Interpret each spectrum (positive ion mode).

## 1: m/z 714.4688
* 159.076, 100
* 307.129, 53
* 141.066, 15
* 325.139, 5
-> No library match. No confident formula. By mass alone: 159.076 C6H11N2O3+, 141.066 C6H9N2O2+. RT = 7.3 min

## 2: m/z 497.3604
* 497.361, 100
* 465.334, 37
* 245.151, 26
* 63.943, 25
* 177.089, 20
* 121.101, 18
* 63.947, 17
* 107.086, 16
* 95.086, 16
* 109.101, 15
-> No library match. No confident formula. By mass alone: 109.101 C8H13+, 107.086 C8H11+, 95.086 C7H11+. RT = 7.3 min

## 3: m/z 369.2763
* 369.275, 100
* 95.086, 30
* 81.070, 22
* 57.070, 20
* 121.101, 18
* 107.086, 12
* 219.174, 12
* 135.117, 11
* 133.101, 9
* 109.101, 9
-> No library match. No confident formula. By mass alone: 109.101 C8H13+, 107.086 C8H11+, 95.086 C7H11+, 81.070 C6H9+, 57.070 C4H9+. RT = 7.3 min

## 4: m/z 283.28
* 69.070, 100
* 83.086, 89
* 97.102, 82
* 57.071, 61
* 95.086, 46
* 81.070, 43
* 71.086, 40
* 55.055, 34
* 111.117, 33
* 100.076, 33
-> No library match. No confident formula. By mass alone: 83.086 C6H11+, 81.070 C6H9+, 71.086 C5H11+, 69.070 C5H9+, 57.071 C4H9+, 55.055 C4H7+. RT = 7.3 min

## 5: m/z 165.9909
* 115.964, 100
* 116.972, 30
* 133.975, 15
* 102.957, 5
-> Reads as inorganic or metal-containing ion. (p = 0.80). RT = 7.3 min

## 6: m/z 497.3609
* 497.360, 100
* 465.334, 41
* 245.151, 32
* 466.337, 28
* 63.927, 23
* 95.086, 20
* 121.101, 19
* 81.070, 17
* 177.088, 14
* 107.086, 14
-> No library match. No confident formula. By mass alone: 107.086 C8H11+, 95.086 C7H11+, 81.070 C6H9+. RT = 7.3 min

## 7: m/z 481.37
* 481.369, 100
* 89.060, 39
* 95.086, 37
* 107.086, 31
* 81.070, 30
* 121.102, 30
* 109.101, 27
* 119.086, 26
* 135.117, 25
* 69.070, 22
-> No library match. No confident formula. By mass alone: 119.086 C9H11+, 109.101 C8H13+, 107.086 C8H11+, 95.086 C7H11+, 89.060 C4H9O2+, 81.070 C6H9+, 69.070 C5H9+. Often a marker: 89.060 (polyethylene glycol unit); isomers are possible. RT = 7.4 min

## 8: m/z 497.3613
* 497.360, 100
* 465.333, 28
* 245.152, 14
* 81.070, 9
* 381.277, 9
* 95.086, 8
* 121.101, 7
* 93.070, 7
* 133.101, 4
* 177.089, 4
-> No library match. No confident formula. By mass alone: 95.086 C7H11+, 93.070 C7H9+, 81.070 C6H9+. RT = 7.4 min

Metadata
Organism or sample type: Euphorbiaceae
Mass spectrometer: Q-Exactive Plus
Preparation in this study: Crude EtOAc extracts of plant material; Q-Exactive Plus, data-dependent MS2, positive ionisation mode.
Method: Q-Exactive Plus, ddMS2, positive mode
Setting: New Caledonia
Extract: ethyl acetate
Material: plant crude extract
Title: New Caledonian Euphorbiaceae part1
